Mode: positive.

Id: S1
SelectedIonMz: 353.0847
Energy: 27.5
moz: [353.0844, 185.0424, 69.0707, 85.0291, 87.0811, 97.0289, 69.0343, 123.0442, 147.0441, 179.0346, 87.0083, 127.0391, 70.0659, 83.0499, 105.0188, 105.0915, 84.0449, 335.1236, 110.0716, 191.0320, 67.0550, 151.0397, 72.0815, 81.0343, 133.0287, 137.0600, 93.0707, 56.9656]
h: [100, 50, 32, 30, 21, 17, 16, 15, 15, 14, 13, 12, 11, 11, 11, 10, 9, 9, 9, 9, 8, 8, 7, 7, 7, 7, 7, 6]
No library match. Formula: undetermined. Precursor loses C6H10O5 to 191.0320. By mass alone: 123.0442 C7H7O2+, 97.0289 C5H5O2+, 87.0811 C5H11O+, 87.0083 C3H3O3+, 85.0291 C4H5O2+.

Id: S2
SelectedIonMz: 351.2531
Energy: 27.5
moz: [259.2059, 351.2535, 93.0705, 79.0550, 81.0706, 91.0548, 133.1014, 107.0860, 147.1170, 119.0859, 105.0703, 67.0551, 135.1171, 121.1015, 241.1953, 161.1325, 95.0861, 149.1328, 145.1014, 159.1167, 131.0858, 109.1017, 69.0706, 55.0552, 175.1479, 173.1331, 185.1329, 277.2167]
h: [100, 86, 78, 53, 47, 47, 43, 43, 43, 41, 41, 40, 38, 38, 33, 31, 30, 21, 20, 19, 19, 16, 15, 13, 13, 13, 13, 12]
C21H35O4+; most likely C21H34O4 as [M+H]+. No structure assigned.

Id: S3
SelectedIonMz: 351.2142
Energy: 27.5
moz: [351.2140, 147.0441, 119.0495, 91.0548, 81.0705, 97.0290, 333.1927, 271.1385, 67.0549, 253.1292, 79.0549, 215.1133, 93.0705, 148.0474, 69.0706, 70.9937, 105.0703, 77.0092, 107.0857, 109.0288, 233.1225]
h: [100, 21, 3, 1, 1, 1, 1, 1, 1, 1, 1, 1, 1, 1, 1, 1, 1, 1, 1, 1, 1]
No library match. Formula: undetermined. By mass alone: 97.0290 C5H5O2+, 91.0548 C7H7+, 81.0705 C6H9+.

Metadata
Source given for the study: Musa balbisiana
Mass spectrometer: Q Exactive
Study: Reference metabolome of Musa balbisiana, several tissues, redundant spectra removed
